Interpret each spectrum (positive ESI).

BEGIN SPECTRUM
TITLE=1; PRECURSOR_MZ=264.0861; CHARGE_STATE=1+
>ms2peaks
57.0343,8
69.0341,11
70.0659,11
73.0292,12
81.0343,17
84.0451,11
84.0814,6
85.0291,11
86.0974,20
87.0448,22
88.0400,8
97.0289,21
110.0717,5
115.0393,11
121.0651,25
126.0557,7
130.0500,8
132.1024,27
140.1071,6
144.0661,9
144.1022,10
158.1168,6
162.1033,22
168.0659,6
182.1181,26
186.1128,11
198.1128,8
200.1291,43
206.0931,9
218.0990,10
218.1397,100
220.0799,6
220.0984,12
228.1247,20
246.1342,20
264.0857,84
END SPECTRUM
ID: Losses from the precursor: CO2 to 220.0984. Low-mass fragments fit 168.0659 C8H10NO3+, 144.1022 C7H14NO2+, 144.0661 C6H10NO3+, 130.0500 C5H8NO3+, 126.0557 C6H8NO2+, 121.0651 C8H9O+, 115.0393 C5H7O3+, 110.0717 C5H8N3+, 97.0289 C5H5O2+, 88.0400 C3H6NO2+, 87.0448 C4H7O2+, 86.0974 C5H12N+, 85.0291 C4H5O2+, 84.0814 C5H10N+, 84.0451 C4H6NO+, 81.0343 C5H5O+, 73.0292 C3H5O2+, 70.0659 C4H8N+, 69.0341 C4H5O+, 57.0343 C3H5O+. Possible markers: 86.0974 (leucine or isoleucine immonium). Formula: undetermined. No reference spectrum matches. Elutes at 4.1 min.

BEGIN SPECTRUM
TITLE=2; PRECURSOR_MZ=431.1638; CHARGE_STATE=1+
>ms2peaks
70.0655,4 [C4H8N+]
73.0289,2 [C3H5O2+]
81.0340,2 [C5H5O+]
84.0447,4 [C4H6NO+]
84.0814,2 [C5H10N+]
85.0289,2 [C4H5O2+]
86.0971,2 [C5H12N+]
97.0286,2 [C5H5O2+]
102.0550,6 [C4H8NO2+]
110.0714,3
126.0556,2 [C6H8NO2+]
127.0388,2 [C6H7O3+]
128.0711,23 [C6H10NO2+]
130.0498,3 [C5H8NO3+]
142.0493,1
173.0914,5 [C5H14N2NaO3+]
187.0715,2 [C7H11N2O4+]
187.1082,1 [C8H15N2O3+]
188.0825,1
191.1035,7 [C7H15N2O4+]
213.0867,5
241.0827,20 [C10H13N2O5+ loss of C6H15NaO5]
251.1014,5 [C10H16N2NaO4+ loss of C6H12O6]
257.1123,2 [C9H18N2NaO5+ loss of C7H10O5]
269.1139,9 [C12H17N2O5+ loss of C4H11NaO5]
287.1235,4 [C10H20N2NaO6+ loss of C6H8O4]
297.0395,3
315.0486,6
341.1329,3 [C13H22N2NaO7+ loss of C3H6O3]
347.1215,2 [C14H21NO9+•]
347.1687,2
395.1443,2
413.1561,6 [C16H26N2NaO9+ loss of H2O]
431.1651,100 [C16H28N2NaO10+ (precursor)]
END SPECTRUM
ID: Ion formula probably C16H28N2NaO10+. Another ion of the same compound would help confirm this. Elutes at 4.1 min.

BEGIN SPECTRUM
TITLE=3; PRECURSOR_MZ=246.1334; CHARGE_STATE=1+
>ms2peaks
56.0503,11 [C3H6N+ loss of C8H14O5]
69.0344,16 [C4H5O+ loss of C7H15NO4]
70.0660,10 [C4H8N+ loss of C7H12O5]
72.0816,51 [C4H10N+ loss of C7H10O5]
74.0608,6 [C3H8NO+ loss of C8H12O4]
81.0343,13 [C5H5O+ loss of C6H15NO4]
83.0499,20 [C5H7O+ loss of C6H13NO4]
84.0452,11 [C4H6NO+ loss of C7H14O4]
84.0818,7 [C5H10N+ loss of C6H10O5]
85.0291,7 [C4H5O2+ loss of C7H15NO3]
86.0972,24 [C5H12N+ loss of C6H8O5]
97.0290,13 [C5H5O2+ loss of C6H15NO3]
98.0606,6 [C5H8NO+ loss of C6H12O4]
99.0447,13 [C5H7O2+ loss of C6H13NO3]
100.0400,8 [C4H6NO2+ loss of C7H14O3]
102.0554,8 [C4H8NO2+ loss of C7H12O3]
126.0554,12 [C6H8NO2+ loss of C5H12O3]
128.0711,7 [C6H10NO2+ loss of C5H10O3]
130.0504,8 [C5H8NO3+ loss of C6H12O2]
144.1024,6 [C7H14NO2+ loss of C4H6O3]
154.0863,6 [C8H12NO2+ loss of C3H8O3]
156.0658,6 [C7H10NO3+ loss of C4H10O2]
174.1028,12
182.0275,10
182.0815,13 [C9H12NO3+ loss of C2H8O2]
182.1189,6 [C10H16NO2+ loss of CH2O2 + H2O]
183.1135,9
200.0931,28 [C9H14NO4+ loss of C2H6O]
200.1311,17
200.1649,100
210.0766,6
218.1025,11 [C9H16NO5+ loss of C2H4]
228.0662,7
228.0871,23
228.1240,23 [C11H18NO4+ loss of H2O]
246.1345,65 [C11H20NO5+ (precursor)]
END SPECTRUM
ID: Composition C11H20NO5+; not identified further. Elutes at 4.1 min.

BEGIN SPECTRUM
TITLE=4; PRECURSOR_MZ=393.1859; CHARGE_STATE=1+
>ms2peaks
69.0343,6 [C4H5O+]
70.0657,9 [C4H8N+]
72.0816,11 [C4H10N+]
73.0291,8 [C3H5O2+]
81.0342,7 [C5H5O+]
84.0451,16 [C4H6NO+]
84.0814,7 [C5H10N+]
85.0291,11 [C4H5O2+]
86.0970,8 [C5H12N+]
97.0287,14 [C5H5O2+]
102.0555,8 [C4H8NO2+]
120.0657,22 [C4H10NO3+]
123.0919,13 [C7H11N2+]
126.0549,10 [C6H8NO2+]
128.0720,7 [C6H10NO2+]
130.0498,11 [C5H8NO3+]
132.1023,10 [C6H14NO2+]
144.1028,12 [C7H14NO2+]
150.0553,7 [C8H8NO2+]
190.1068,7
207.1126,17
213.0875,13 [C9H13N2O4+ loss of C7H16O5]
213.1238,100 [C10H17N2O3+ loss of C6H12O6]
231.0993,28 [C9H15N2O5+ loss of C7H14O4]
231.1350,34 [C10H19N2O4+ loss of C6H10O5]
235.1073,10
237.0884,11
241.0840,8
255.0968,13
255.1331,11
291.1347,7 [C15H19N2O4+ loss of CH10O5]
310.1407,10
375.1796,30
376.1041,16
376.1621,33 [C16H26NO9+ loss of NH3]
393.1834,27
END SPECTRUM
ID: Ion formula probably C16H29N2O9+. This scan alone may not settle the call. Elutes at 4.1 min.

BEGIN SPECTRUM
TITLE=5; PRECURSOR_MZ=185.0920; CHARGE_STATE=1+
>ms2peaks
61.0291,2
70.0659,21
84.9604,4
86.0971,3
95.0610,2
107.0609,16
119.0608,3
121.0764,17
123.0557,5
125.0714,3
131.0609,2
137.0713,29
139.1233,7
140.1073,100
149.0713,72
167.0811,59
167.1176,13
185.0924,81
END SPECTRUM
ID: Ion C8H13N2O3+, likely [M+H]+ of C8H12N2O3; structure open. Elutes at 4.1 min.

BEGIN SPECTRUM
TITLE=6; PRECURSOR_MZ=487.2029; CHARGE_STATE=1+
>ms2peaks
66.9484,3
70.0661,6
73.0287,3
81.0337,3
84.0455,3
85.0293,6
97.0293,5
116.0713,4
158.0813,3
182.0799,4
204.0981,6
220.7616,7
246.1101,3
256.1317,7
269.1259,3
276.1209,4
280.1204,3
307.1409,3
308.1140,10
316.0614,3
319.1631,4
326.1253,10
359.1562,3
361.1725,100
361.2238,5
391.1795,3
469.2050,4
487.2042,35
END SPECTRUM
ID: Low-mass fragments fit 97.0293 C5H5O2+, 85.0293 C4H5O2+. Formula: undetermined. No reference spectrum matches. Elutes at 4.1 min.

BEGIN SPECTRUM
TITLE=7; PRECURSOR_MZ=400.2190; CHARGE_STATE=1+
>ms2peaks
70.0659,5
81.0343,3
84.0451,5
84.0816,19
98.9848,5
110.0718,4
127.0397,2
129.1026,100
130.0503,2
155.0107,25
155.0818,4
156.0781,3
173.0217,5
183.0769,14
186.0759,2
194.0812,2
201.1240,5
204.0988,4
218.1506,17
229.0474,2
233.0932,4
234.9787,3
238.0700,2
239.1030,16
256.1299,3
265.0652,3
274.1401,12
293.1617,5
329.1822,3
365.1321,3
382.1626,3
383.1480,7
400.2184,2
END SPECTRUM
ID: Low-mass fragments fit 129.1026 C6H13N2O+, 84.0816 C5H10N+, 70.0659 C4H8N+. Possible markers: 84.0816 (lysine or pipecolate immonium). Candidate ion formulas, none certain: C17H30N5O6+ 0.17. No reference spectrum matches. Elutes at 4.1 min.

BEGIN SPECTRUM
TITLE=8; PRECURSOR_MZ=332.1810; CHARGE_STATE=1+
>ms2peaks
69.0343,3
70.0660,6 [C4H8N+]
72.0817,3
73.0293,3
81.0343,4
84.0452,3
84.0815,3
85.0293,9 [C4H5O2+]
86.0972,22 [C5H12N+]
88.0764,6 [C4H10NO+]
97.0293,6 [C5H5O2+]
116.0713,6 [C5H10NO2+]
127.0401,4
128.0712,3
129.1024,3
130.0505,4 [C5H8NO3+]
132.1024,29 [C6H14NO2+]
134.0604,24 [C8H8NO+ loss of C6H18N2O5]
145.0502,3
152.0709,44 [C8H10NO2+ loss of C6H16N2O4]
153.0552,4 [C8H9O3+ loss of C6H17N3O3]
154.0870,3
156.0662,3
170.0465,3
170.0816,100 [C8H12NO3+ loss of C6H14N2O3]
182.0813,10 [C9H12NO3+ loss of C5H14N2O3]
188.0924,3
197.1302,4
200.0924,10 [C9H14NO4+ loss of C5H12N2O2]
224.0919,3
226.0714,6
227.0755,10
267.1338,6
286.1325,4
314.1210,9
315.1236,3
END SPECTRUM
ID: Ion formula probably C14H26N3O6+. Another ion of the same compound would help confirm this. Elutes at 4.1 min.

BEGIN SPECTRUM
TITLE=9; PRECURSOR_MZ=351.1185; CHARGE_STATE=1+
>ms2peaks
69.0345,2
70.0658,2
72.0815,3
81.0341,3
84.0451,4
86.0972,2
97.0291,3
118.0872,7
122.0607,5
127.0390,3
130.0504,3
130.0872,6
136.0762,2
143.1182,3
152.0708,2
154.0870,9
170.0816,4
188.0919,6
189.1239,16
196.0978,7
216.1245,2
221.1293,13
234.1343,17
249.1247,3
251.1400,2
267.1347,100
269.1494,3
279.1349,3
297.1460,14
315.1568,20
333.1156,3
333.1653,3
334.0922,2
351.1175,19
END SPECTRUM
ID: Candidate ion formulas, none certain: C16H19N2O7+ 0.71. Top candidate: [M+H]+ of C16H18N2O7. Assuming C16H19N2O7+: assigned ions: 267.1347 C13H19N2O4+, 221.1293 C12H17N2O2+, 196.0978 C10H14NO3+, 188.0919 C8H14NO4+, 154.0870 C8H12NO2+, 130.0872 C6H12NO2+, 122.0607 C7H8NO+, 118.0872 C5H12NO2+, 84.0451 C4H6NO+. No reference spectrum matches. Elutes at 4.1 min.

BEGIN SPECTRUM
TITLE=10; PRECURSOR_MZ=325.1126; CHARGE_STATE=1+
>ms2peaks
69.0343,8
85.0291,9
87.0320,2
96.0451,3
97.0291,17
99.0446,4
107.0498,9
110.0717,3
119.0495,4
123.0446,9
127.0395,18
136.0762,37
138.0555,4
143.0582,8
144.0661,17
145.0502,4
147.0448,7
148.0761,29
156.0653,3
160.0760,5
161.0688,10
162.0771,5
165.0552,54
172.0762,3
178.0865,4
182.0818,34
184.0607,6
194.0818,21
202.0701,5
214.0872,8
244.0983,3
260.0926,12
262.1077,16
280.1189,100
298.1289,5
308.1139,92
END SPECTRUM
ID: Low-mass fragments fit 162.0771 C6H12NO4+, 160.0760 C10H10NO+, 144.0661 C6H10NO3+, 127.0395 C6H7O3+, 123.0446 C7H7O2+, 107.0498 C7H7O+, 97.0291 C5H5O2+, 85.0291 C4H5O2+, 69.0343 C4H5O+. Formula: undetermined. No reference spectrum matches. Elutes at 4.1 min.

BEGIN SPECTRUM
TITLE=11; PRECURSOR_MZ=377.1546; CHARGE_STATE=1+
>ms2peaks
57.0344,10 [C3H5O+]
69.0343,5 [C4H5O+]
70.0658,16 [C4H8N+]
72.0815,12 [C4H10N+]
73.0293,23 [C3H5O2+]
74.0608,5 [C3H8NO+]
84.0449,8 [C4H6NO+]
85.0289,11 [C4H5O2+]
86.0971,6 [C5H12N+]
97.0292,14 [C5H5O2+]
111.0443,5 [C6H7O2+]
113.0350,16 [C4H5N2O2+]
115.0394,6 [C5H7O3+]
130.0504,22 [C5H8NO3+]
130.0862,9 [C6H12NO2+]
131.0540,10
137.0602,5 [C8H9O2+]
137.0713,10 [C7H9N2O+]
169.1331,5
179.0826,12 [C9H11N2O2+ loss of C6H14O7]
197.0926,16 [C9H13N2O3+ loss of C6H12O6]
209.0917,5
215.1033,57 [C9H15N2O4+ loss of C6H10O5]
215.1390,7 [C10H19N2O3+ loss of C5H6O6]
217.1197,5 [C9H17N2O4+ loss of C6H8O5]
222.0118,5
226.0715,11 [C10H12NO5+ loss of C5H13NO4]
227.0754,14
227.1034,15 [C10H15N2O4+ loss of C5H10O5]
245.0863,7
245.1142,100 [C10H17N2O5+ loss of C5H8O4]
248.0826,6
287.1241,7 [C12H19N2O6+ loss of C3H6O3]
331.1142,9 [C13H19N2O8+ loss of C2H6O]
359.1419,14
377.1571,16 [C15H25N2O9+ (precursor)]
END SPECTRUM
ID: Ion C15H25N2O9+, likely [M+H]+ of C15H24N2O9; structure open. Elutes at 4.1 min.

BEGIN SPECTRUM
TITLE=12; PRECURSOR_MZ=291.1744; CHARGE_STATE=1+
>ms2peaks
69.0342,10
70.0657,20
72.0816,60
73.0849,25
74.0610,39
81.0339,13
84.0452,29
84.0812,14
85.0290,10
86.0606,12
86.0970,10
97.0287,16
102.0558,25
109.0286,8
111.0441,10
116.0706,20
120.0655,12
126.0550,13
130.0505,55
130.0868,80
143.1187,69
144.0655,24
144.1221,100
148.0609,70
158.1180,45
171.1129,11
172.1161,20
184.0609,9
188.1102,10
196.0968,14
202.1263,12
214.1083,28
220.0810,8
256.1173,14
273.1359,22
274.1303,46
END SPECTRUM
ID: Low-mass fragments fit 158.1180 C8H16NO2+, 143.1187 C7H15N2O+, 130.0868 C6H12NO2+, 130.0505 C5H8NO3+, 116.0706 C5H10NO2+, 102.0558 C4H8NO2+, 86.0970 C5H12N+, 86.0606 C4H8NO+, 85.0290 C4H5O2+, 84.0812 C5H10N+, 84.0452 C4H6NO+, 81.0339 C5H5O+, 72.0816 C4H10N+, 70.0657 C4H8N+, 69.0342 C4H5O+. Possible markers: 84.0452 (glutamate or glutamine fragment), 70.0657 (proline immonium). Formula: undetermined. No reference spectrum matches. Elutes at 4.1 min.

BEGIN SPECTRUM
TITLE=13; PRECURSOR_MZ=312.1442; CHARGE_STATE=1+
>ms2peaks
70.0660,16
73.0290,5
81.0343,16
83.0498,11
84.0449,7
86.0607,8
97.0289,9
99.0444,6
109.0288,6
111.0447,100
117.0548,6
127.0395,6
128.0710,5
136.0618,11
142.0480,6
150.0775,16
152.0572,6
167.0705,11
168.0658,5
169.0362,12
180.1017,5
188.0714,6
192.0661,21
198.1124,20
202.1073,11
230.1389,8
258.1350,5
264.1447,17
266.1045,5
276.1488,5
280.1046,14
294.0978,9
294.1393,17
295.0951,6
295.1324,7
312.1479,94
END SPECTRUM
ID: Candidate ion formulas, none certain: C15H22NO6+ 0.52. Assuming C15H22NO6+: fragment formulas: 266.1045 C13H16NO5+, 258.1350 C12H20NO5+, 230.1389 C11H20NO4+, 202.1073 C9H16NO4+, 198.1124 C10H16NO3+, 192.0661 C10H10NO3+, 168.0658 C8H10NO3+, 167.0705 C9H11O3+, 150.0775 C5H12NO4+, 136.0618 C4H10NO4+, 128.0710 C6H10NO2+, 127.0395 C6H7O3+, 117.0548 C5H9O3+, 111.0447 C6H7O2+, 109.0288 C6H5O2+, 99.0444 C5H7O2+, 97.0289 C5H5O2+, 86.0607 C4H8NO+, 84.0449 C4H6NO+, 83.0498 C5H7O+, 81.0343 C5H5O+, 73.0290 C3H5O2+, 70.0660 C4H8N+. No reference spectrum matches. Elutes at 4.1 min.

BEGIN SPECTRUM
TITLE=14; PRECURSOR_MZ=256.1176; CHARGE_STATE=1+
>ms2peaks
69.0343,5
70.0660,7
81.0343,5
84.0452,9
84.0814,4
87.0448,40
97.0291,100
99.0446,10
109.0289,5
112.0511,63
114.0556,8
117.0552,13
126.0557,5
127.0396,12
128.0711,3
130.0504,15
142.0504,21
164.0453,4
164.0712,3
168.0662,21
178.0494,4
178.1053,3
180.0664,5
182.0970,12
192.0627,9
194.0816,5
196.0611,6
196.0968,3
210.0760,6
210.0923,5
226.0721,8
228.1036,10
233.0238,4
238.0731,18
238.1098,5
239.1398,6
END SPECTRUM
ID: Low-mass fragments fit 168.0662 C8H10NO3+, 142.0504 C6H8NO3+, 130.0504 C5H8NO3+, 127.0396 C6H7O3+, 117.0552 C5H9O3+, 114.0556 C5H8NO2+, 112.0511 C4H6N3O+, 109.0289 C6H5O2+, 99.0446 C5H7O2+, 97.0291 C5H5O2+, 87.0448 C4H7O2+, 84.0452 C4H6NO+, 81.0343 C5H5O+, 70.0660 C4H8N+. Formula: undetermined. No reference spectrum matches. Elutes at 4.1 min.

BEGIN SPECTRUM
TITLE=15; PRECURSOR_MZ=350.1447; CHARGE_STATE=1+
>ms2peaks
70.0659,15 [C4H8N+]
72.0815,12 [C4H10N+]
81.0344,46 [C5H5O+]
84.0452,18 [C4H6NO+]
88.0400,10 [C3H6NO2+]
97.0290,17 [C5H5O2+]
110.0716,11
116.0708,12 [C5H10NO2+]
117.0549,12 [C5H9O3+]
127.0395,14 [C6H7O3+]
128.0715,10 [C6H10NO2+]
140.0706,10 [C7H10NO2+]
153.0549,12 [C8H9O3+ loss of C6H15NO6]
174.0771,10 [C7H12NO4+ loss of C7H12O5]
188.0566,10 [C7H10NO5+ loss of C7H14O4]
188.0930,11 [C8H14NO4+ loss of C6H10O5]
189.1239,12
216.0874,14 [C9H14NO5+ loss of C5H10O4]
224.0927,12 [C11H14NO4+ loss of C3H10O5]
224.1284,33 [C12H18NO3+ loss of C2H6O6]
234.0981,18 [C9H16NO6+ loss of C5H8O3]
234.1350,12 [C10H20NO5+ loss of C4H4O4]
254.1029,12 [C12H16NO5+ loss of C2H8O4]
267.1345,100
272.1115,12
284.1135,46 [C13H18NO6+ loss of CH6O3]
284.1472,11
286.1292,18 [C13H20NO6+ loss of CH2O2 + H2O]
297.1471,11
302.1234,20
304.1393,22
314.1242,51 [C14H20NO7+ loss of 2 H2O]
314.1615,23
315.1561,18
332.1387,64
332.1731,15
END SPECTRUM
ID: Ion formula probably C14H24NO9+. Elutes at 4.2 min.

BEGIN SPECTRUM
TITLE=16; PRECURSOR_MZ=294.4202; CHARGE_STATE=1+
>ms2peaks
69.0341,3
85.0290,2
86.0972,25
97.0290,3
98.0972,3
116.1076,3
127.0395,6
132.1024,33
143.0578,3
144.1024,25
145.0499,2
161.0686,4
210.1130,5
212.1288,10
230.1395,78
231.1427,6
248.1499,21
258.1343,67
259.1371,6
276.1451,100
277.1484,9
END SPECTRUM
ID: Low-mass fragments fit 86.0972 C5H12N+. Possible markers: 86.0972 (leucine or isoleucine immonium). Formula: undetermined. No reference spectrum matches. Elutes at 4.2 min.

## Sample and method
Source given for the study: cereal vinegar sediment (food)
Acquired on: Q Exactive HF-X
Sample metadata: method: positive mode, HSS T3, Q Exactive HF-X; material: cereal vinegar sediment; extract: 80% methanol
Title: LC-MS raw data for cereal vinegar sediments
